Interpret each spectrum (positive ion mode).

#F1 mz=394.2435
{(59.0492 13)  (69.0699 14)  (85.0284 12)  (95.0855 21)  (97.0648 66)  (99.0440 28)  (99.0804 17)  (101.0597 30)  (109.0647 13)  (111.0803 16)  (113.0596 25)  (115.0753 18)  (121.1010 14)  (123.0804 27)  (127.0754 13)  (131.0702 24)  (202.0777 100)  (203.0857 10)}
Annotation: Likely formula C18H32O8 ([M+NH4]+, ion C18H36NO8+). (p = 0.77). RT 367 s.
Peak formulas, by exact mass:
- 203.0857 C16H11+
- 131.0702 C6H11O3+
- 127.0754 C7H11O2+
- 115.0753 C6H11O2+
- 113.0596 C6H9O2+
- 111.0803 C7H11O+
- 109.0647 C7H9O+
- 101.0597 C5H9O2+
- 99.0804 C6H11O+
- 99.0440 C5H7O2+
- 97.0648 C6H9O+
- 95.0855 C7H11+
- 85.0284 C4H5O2+
- 69.0699 C5H9+
- 59.0492 C3H7O+

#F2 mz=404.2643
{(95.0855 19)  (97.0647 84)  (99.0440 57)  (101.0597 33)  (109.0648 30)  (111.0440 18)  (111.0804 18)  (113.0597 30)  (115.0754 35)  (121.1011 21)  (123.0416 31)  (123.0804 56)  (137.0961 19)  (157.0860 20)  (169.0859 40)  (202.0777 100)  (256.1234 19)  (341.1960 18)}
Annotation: Ion formula probably C20H38NO7+. (p = 0.65). RT 398 s.
Peak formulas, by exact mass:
- 341.1960 C18H29O6+ loss of C2H9NO
- 169.0859 C9H13O3+
- 157.0860 C8H13O3+
- 115.0754 C6H11O2+
- 113.0597 C6H9O2+
- 111.0804 C7H11O+
- 111.0440 C6H7O2+
- 109.0648 C7H9O+
- 101.0597 C5H9O2+
- 99.0440 C5H7O2+
- 97.0647 C6H9O+
- 95.0855 C7H11+

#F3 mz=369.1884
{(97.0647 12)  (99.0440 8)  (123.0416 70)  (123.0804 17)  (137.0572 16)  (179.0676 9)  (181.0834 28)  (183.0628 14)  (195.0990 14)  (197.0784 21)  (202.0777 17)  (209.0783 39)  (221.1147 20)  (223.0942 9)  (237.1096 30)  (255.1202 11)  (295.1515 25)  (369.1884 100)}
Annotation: Likely formula C17H30O7 ([M+Na]+, ion C17H30NaO7+). (p = 0.82). RT 380 s.
Peak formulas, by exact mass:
- 369.1884 C17H30NaO7+ precursor
- 295.1515 C14H24NaO5+ loss of C3H6O2
- 255.1202 C11H20NaO5+
- 237.1096 C11H18NaO4+
- 223.0942 C10H16NaO4+
- 221.1147 C11H18NaO3+
- 209.0783 C9H14NaO4+
- 197.0784 C8H14NaO4+
- 195.0990 C9H16NaO3+
- 183.0628 C7H12NaO4+
- 181.0834 C8H14NaO3+
- 179.0676 C8H12NaO3+
- 137.0572 C6H10NaO2+
- 99.0440 C5H7O2+
- 97.0647 C6H9O+

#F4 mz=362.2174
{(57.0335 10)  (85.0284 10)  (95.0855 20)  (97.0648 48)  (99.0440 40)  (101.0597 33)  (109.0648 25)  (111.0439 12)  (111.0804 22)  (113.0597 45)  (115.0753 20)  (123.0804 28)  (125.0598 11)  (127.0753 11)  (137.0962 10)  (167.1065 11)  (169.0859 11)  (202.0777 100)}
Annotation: Likely formula C17H28O7 ([M+NH4]+, ion C17H32NO7+). This scan alone may not settle the call. (p = 0.81). RT 408 s.
Peak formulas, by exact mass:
- 169.0859 C9H13O3+
- 167.1065 C10H15O2+
- 127.0753 C7H11O2+
- 125.0598 C7H9O2+
- 115.0753 C6H11O2+
- 113.0597 C6H9O2+
- 111.0804 C7H11O+
- 111.0439 C6H7O2+
- 109.0648 C7H9O+
- 101.0597 C5H9O2+
- 99.0440 C5H7O2+
- 97.0648 C6H9O+
- 95.0855 C7H11+
- 85.0284 C4H5O2+
- 57.0335 C3H5O+

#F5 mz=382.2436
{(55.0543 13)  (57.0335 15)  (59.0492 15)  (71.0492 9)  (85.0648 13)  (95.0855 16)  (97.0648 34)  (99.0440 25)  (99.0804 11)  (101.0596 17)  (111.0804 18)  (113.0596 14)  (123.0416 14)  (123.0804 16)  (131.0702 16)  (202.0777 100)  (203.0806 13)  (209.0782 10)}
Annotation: Composition C17H36NO8+; not identified further. This ion alone may not settle the call. (p = 0.94). RT 381 s.
Peak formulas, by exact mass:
- 131.0702 C6H11O3+
- 113.0596 C6H9O2+
- 111.0804 C7H11O+
- 101.0596 C5H9O2+
- 99.0804 C6H11O+
- 99.0440 C5H7O2+
- 97.0648 C6H9O+
- 95.0855 C7H11+
- 85.0648 C5H9O+
- 71.0492 C4H7O+
- 59.0492 C3H7O+
- 57.0335 C3H5O+
- 55.0543 C4H7+

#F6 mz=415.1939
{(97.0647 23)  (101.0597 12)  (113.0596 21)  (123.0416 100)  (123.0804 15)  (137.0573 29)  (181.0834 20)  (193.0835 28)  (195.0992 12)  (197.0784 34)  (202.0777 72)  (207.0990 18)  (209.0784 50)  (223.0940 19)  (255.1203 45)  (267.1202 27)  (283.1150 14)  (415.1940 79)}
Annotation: Likely formula C18H32O9 ([M+Na]+, ion C18H32NaO9+). (p = 0.77). RT 415 s.
Peak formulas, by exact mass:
- 415.1940 C18H32NaO9+ precursor
- 283.1150 C12H20NaO6+
- 267.1202 C12H20NaO5+
- 255.1203 C11H20NaO5+
- 223.0940 C10H16NaO4+
- 209.0784 C9H14NaO4+
- 207.0990 C10H16NaO3+
- 197.0784 C8H14NaO4+
- 195.0992 C9H16NaO3+
- 193.0835 C9H14NaO3+
- 181.0834 C8H14NaO3+
- 137.0573 C6H10NaO2+
- 113.0596 C6H9O2+
- 101.0597 C5H9O2+
- 97.0647 C6H9O+

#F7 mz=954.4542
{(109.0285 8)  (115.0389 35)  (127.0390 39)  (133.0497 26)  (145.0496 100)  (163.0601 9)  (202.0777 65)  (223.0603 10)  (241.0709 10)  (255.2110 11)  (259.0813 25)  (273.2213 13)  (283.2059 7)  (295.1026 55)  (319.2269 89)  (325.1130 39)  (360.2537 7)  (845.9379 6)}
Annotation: Tentatively C=C1CC23CCC4C(C)(C(=O)OC5OC(CO)C(O)C(O)C5O)CCCC4(C)C2CCC1(OC1OC(CO)C(O)C(OC2OCC(O)C(O)C2O)C1OC1OC(CO)C(O)C(O)C1O)C3 or a related isomer (C43H68O22, [M+NH4]+). Likely class: Prenol lipids. (p = 0.52). RT 370 s.
Peak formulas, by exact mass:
- 360.2537 C22H34NO3+
- 325.1130 C12H21O10+
- 319.2269 C20H31O3+
- 295.1026 C11H19O9+
- 283.2059 C20H27O+
- 273.2213 C19H29O+
- 259.0813 C11H15O7+
- 255.2110 C19H27+
- 241.0709 C11H13O6+
- 223.0603 C11H11O5+
- 163.0601 C6H11O5+
- 145.0496 C6H9O4+
- 133.0497 C5H9O4+
- 127.0390 C6H7O3+
- 115.0389 C5H7O3+
- 109.0285 C6H5O2+

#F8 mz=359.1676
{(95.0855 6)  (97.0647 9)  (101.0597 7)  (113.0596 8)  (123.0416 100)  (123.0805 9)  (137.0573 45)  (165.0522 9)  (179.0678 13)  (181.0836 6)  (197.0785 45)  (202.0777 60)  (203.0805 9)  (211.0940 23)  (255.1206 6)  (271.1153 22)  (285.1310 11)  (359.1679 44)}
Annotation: Ion formula probably C15H28NaO8+. This ion alone may not settle the call. (p = 0.70). RT 381 s.
Peak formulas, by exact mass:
- 359.1679 C15H28NaO8+ precursor
- 285.1310 C12H22NaO6+ loss of C3H6O2
- 271.1153 C11H20NaO6+ loss of C4H8O2
- 255.1206 C11H20NaO5+
- 211.0940 C9H16NaO4+
- 197.0785 C8H14NaO4+
- 181.0836 C8H14NaO3+
- 179.0678 C8H12NaO3+
- 165.0522 C7H10NaO3+
- 137.0573 C6H10NaO2+
- 113.0596 C6H9O2+
- 101.0597 C5H9O2+
- 97.0647 C6H9O+
- 95.0855 C7H11+

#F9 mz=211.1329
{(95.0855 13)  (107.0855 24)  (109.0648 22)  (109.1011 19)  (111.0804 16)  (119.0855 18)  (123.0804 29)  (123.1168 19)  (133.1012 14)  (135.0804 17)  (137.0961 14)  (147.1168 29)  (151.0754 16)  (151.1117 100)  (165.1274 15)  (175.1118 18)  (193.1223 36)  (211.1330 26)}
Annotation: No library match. No formula scored well. Mass differences fit H2O to 193.1223, 2 H2O to 175.1118, C2H4O2 to 151.1117, CH2O2 + H2O to 147.1168. Fragments with one fitting formula: 165.1274 C11H17O+, 151.1117 C10H15O+, 151.0754 C9H11O2+, 147.1168 C11H15+, 135.0804 C9H11O+, 133.1012 C10H13+, 119.0855 C9H11+, 111.0804 C7H11O+, 109.1011 C8H13+, 109.0648 C7H9O+, 107.0855 C8H11+, 95.0855 C7H11+. RT 419 s.

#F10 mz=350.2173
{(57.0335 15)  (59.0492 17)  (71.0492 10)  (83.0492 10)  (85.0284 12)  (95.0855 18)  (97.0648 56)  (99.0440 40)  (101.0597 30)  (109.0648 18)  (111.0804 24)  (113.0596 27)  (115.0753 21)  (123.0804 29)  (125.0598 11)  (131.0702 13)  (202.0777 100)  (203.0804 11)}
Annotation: Likely formula C16H28O7 ([M+NH4]+, ion C16H32NO7+). (p = 0.93). RT 390 s.
Peak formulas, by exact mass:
- 131.0702 C6H11O3+
- 125.0598 C7H9O2+
- 115.0753 C6H11O2+
- 113.0596 C6H9O2+
- 111.0804 C7H11O+
- 109.0648 C7H9O+
- 101.0597 C5H9O2+
- 99.0440 C5H7O2+
- 97.0648 C6H9O+
- 95.0855 C7H11+
- 85.0284 C4H5O2+
- 83.0492 C5H7O+
- 71.0492 C4H7O+
- 59.0492 C3H7O+
- 57.0335 C3H5O+

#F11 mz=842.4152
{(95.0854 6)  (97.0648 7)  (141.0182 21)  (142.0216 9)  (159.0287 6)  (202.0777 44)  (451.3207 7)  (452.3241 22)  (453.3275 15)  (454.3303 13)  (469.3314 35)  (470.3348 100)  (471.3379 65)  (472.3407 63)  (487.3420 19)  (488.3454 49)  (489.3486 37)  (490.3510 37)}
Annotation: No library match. No formula scored well. Fragments with one fitting formula: 159.0287 C6H7O5+, 141.0182 C6H5O4+, 97.0648 C6H9O+, 95.0854 C7H11+. RT 416 s.

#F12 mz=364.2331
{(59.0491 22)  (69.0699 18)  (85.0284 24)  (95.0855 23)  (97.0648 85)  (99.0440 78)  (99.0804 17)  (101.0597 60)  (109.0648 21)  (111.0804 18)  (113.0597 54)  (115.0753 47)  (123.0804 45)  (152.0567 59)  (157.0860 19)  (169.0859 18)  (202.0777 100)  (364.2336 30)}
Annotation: Ion formula probably C17H34NO7+. (p = 0.62). RT 372 s.
Peak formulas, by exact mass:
- 364.2336 C17H34NO7+ precursor
- 169.0859 C9H13O3+
- 157.0860 C8H13O3+
- 115.0753 C6H11O2+
- 113.0597 C6H9O2+
- 111.0804 C7H11O+
- 109.0648 C7H9O+
- 101.0597 C5H9O2+
- 99.0804 C6H11O+
- 99.0440 C5H7O2+
- 97.0648 C6H9O+
- 95.0855 C7H11+
- 85.0284 C4H5O2+
- 69.0699 C5H9+
- 59.0491 C3H7O+

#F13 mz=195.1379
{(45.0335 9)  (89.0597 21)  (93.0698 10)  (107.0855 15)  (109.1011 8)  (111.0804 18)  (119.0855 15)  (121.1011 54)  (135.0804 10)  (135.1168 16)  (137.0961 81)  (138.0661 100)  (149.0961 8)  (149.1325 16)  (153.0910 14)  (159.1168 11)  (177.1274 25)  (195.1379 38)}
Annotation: Likely formula C12H18O2 ([M+H]+, ion C12H19O2+). (p = 0.88). RT 383 s.
Peak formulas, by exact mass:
- 195.1379 C12H19O2+ precursor
- 177.1274 C12H17O+ loss of H2O
- 159.1168 C12H15+ loss of 2 H2O
- 153.0910 C9H13O2+ loss of C3H6
- 149.1325 C11H17+ loss of CH2O2
- 149.0961 C10H13O+ loss of C2H6O
- 135.1168 C10H15+ loss of C2H4O2
- 135.0804 C9H11O+ loss of C3H8O
- 119.0855 C9H11+ loss of C3H8O2
- 111.0804 C7H11O+ loss of C5H8O
- 109.1011 C8H13+ loss of C4H6O2
- 107.0855 C8H11+ loss of C4H8O2
- 93.0698 C7H9+
- 45.0335 C2H5O+

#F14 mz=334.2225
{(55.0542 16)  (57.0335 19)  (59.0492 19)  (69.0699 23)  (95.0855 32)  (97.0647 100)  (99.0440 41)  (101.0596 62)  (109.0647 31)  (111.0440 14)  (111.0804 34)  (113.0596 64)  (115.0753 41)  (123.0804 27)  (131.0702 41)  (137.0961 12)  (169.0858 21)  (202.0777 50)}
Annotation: Likely formula C16H28O6 ([M+NH4]+, ion C16H32NO6+). (p = 0.87). RT 399 s.
Peak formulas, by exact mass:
- 169.0858 C9H13O3+
- 131.0702 C6H11O3+
- 115.0753 C6H11O2+
- 113.0596 C6H9O2+
- 111.0804 C7H11O+
- 111.0440 C6H7O2+
- 109.0647 C7H9O+
- 101.0596 C5H9O2+
- 99.0440 C5H7O2+
- 97.0647 C6H9O+
- 95.0855 C7H11+
- 69.0699 C5H9+
- 59.0492 C3H7O+
- 57.0335 C3H5O+
- 55.0542 C4H7+

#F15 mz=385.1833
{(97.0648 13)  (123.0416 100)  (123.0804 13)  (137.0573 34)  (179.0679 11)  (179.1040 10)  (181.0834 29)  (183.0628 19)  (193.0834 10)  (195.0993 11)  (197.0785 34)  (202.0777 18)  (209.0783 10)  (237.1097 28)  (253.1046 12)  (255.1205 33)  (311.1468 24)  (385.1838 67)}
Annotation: Ion formula probably C17H30NaO8+. (p = 0.62). RT 403 s.
Peak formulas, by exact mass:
- 385.1838 C17H30NaO8+ precursor
- 311.1468 C14H24NaO6+ loss of C3H6O2
- 255.1205 C11H20NaO5+
- 253.1046 C11H18NaO5+
- 237.1097 C11H18NaO4+
- 209.0783 C9H14NaO4+
- 197.0785 C8H14NaO4+
- 195.0993 C9H16NaO3+
- 193.0834 C9H14NaO3+
- 183.0628 C7H12NaO4+
- 181.0834 C8H14NaO3+
- 179.1040 C9H16NaO2+
- 179.0679 C8H12NaO3+
- 137.0573 C6H10NaO2+
- 97.0648 C6H9O+

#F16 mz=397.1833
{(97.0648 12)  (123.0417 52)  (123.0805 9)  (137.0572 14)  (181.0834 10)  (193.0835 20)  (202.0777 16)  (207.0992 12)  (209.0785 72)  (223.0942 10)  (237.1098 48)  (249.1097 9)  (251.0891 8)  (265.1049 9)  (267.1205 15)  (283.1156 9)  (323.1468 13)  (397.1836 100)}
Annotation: Likely formula C18H30O8 ([M+Na]+, ion C18H30NaO8+). (p = 0.89). RT 371 s.
Peak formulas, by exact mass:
- 397.1836 C18H30NaO8+ precursor
- 323.1468 C15H24NaO6+ loss of C3H6O2
- 283.1156 C12H20NaO6+
- 267.1205 C12H20NaO5+
- 265.1049 C12H18NaO5+
- 251.0891 C11H16NaO5+
- 249.1097 C12H18NaO4+
- 237.1098 C11H18NaO4+
- 223.0942 C10H16NaO4+
- 209.0785 C9H14NaO4+
- 207.0992 C10H16NaO3+
- 193.0835 C9H14NaO3+
- 181.0834 C8H14NaO3+
- 137.0572 C6H10NaO2+
- 97.0648 C6H9O+

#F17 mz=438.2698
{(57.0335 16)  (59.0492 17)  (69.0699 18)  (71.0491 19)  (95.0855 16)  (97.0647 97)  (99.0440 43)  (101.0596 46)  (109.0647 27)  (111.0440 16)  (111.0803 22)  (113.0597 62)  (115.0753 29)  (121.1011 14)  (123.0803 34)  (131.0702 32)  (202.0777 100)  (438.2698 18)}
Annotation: Likely formula C20H36O9 ([M+NH4]+, ion C20H40NO9+). (p = 0.78). RT 356 s.
Peak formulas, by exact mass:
- 438.2698 C20H40NO9+ precursor
- 131.0702 C6H11O3+
- 115.0753 C6H11O2+
- 113.0597 C6H9O2+
- 111.0803 C7H11O+
- 111.0440 C6H7O2+
- 109.0647 C7H9O+
- 101.0596 C5H9O2+
- 99.0440 C5H7O2+
- 97.0647 C6H9O+
- 95.0855 C7H11+
- 71.0491 C4H7O+
- 69.0699 C5H9+
- 59.0492 C3H7O+
- 57.0335 C3H5O+

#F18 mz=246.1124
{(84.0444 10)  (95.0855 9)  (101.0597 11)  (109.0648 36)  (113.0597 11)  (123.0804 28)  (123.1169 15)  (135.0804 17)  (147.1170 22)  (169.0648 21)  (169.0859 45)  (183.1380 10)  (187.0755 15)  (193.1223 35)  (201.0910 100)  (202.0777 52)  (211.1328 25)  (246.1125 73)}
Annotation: Ion formula probably C14H16NO3+. (p = 0.82). RT 362 s.
Peak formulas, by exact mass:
- 246.1125 C14H16NO3+ precursor
- 201.0910 C13H13O2+ loss of CH3NO
- 187.0755 C12H11O2+ loss of C2H5NO
- 169.0859 C9H13O3+ loss of C5H3N
- 169.0648 C12H9O+ loss of C2H7NO2
- 147.1170 C11H15+ loss of C3HNO3
- 135.0804 C9H11O+
- 113.0597 C6H9O2+
- 109.0648 C7H9O+
- 101.0597 C5H9O2+
- 95.0855 C7H11+
- 84.0444 C4H6NO+

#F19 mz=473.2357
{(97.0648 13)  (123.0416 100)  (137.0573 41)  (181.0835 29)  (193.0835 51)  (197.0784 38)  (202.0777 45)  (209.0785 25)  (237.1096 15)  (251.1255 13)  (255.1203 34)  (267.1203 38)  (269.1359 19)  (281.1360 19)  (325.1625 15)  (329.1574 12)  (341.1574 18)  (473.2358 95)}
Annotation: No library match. Formula candidates: C21H38NaO10+, score 0.34. Fragments with one fitting formula: 97.0648 C6H9O+. RT 406 s.

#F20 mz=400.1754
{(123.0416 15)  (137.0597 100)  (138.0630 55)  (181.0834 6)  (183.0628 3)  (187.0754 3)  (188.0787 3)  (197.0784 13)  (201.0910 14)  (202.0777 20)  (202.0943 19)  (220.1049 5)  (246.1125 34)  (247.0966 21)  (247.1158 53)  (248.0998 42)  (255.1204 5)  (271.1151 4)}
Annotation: Ion formula probably C22H26NO6+. RT 361 s.

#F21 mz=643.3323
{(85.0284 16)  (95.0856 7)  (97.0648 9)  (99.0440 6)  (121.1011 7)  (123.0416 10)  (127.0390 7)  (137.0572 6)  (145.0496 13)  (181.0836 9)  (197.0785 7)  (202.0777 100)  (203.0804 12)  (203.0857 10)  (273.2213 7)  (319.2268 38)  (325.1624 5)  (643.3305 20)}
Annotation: Ion formula probably C32H51O13+. (p = 0.64). RT 358 s.
Peak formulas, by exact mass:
- 643.3305 C32H51O13+ precursor
- 319.2268 C20H31O3+
- 273.2213 C19H29O+
- 203.0857 C16H11+
- 145.0496 C6H9O4+
- 127.0390 C6H7O3+
- 99.0440 C5H7O2+
- 97.0648 C6H9O+
- 95.0856 C7H11+
- 85.0284 C4H5O2+

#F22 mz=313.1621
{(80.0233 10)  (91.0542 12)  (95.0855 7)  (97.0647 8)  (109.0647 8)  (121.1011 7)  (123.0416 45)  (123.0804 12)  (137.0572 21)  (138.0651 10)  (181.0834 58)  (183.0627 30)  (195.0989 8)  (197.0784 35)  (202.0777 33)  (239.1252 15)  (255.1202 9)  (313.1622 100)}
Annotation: Likely formula C14H26O6 ([M+Na]+, ion C14H26NaO6+). (p = 0.77). RT 384 s.
Peak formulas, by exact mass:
- 313.1622 C14H26NaO6+ precursor
- 255.1202 C11H20NaO5+ loss of C3H6O
- 239.1252 C11H20NaO4+ loss of C3H6O2
- 197.0784 C8H14NaO4+
- 195.0989 C9H16NaO3+
- 183.0627 C7H12NaO4+
- 181.0834 C8H14NaO3+
- 137.0572 C6H10NaO2+
- 109.0647 C7H9O+
- 97.0647 C6H9O+
- 95.0855 C7H11+
- 91.0542 C7H7+

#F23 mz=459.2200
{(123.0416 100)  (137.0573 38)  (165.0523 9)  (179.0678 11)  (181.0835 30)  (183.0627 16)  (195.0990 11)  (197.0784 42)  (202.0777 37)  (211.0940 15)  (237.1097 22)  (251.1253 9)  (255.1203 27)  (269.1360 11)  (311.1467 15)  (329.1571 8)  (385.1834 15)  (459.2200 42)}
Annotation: Likely formula C20H36O10 ([M+Na]+, ion C20H36NaO10+). (p = 0.74). RT 392 s.
Peak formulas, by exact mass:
- 459.2200 C20H36NaO10+ precursor
- 385.1834 C17H30NaO8+ loss of C3H6O2
- 329.1571 C14H26NaO7+
- 311.1467 C14H24NaO6+
- 269.1360 C12H22NaO5+
- 255.1203 C11H20NaO5+
- 251.1253 C12H20NaO4+
- 237.1097 C11H18NaO4+
- 211.0940 C9H16NaO4+
- 197.0784 C8H14NaO4+
- 195.0990 C9H16NaO3+
- 183.0627 C7H12NaO4+
- 181.0835 C8H14NaO3+
- 179.0678 C8H12NaO3+
- 165.0523 C7H10NaO3+
- 137.0573 C6H10NaO2+

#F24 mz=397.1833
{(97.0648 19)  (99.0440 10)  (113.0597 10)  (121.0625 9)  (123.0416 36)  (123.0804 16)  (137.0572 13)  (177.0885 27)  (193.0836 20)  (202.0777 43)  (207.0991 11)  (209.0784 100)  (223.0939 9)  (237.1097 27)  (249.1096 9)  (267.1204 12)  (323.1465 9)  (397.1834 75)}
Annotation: Ion formula probably C18H30NaO8+. (p = 0.79). RT 405 s.
Peak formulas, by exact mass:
- 397.1834 C18H30NaO8+ precursor
- 323.1465 C15H24NaO6+ loss of C3H6O2
- 267.1204 C12H20NaO5+
- 249.1096 C12H18NaO4+
- 237.1097 C11H18NaO4+
- 223.0939 C10H16NaO4+
- 209.0784 C9H14NaO4+
- 207.0991 C10H16NaO3+
- 193.0836 C9H14NaO3+
- 177.0885 C9H14NaO2+
- 137.0572 C6H10NaO2+
- 121.0625 C6H10NaO+
- 113.0597 C6H9O2+
- 99.0440 C5H7O2+
- 97.0648 C6H9O+

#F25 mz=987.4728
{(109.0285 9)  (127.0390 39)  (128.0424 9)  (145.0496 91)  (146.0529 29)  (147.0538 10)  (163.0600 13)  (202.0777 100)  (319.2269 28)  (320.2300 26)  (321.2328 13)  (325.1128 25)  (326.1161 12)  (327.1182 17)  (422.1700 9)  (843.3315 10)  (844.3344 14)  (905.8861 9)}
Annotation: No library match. No formula scored well. Fragments with one fitting formula: 163.0600 C6H11O5+, 145.0496 C6H9O4+, 127.0390 C6H7O3+, 109.0285 C6H5O2+. RT 359 s.

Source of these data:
Sample: method: laboratory 19; run type: pooled QC
Dataset: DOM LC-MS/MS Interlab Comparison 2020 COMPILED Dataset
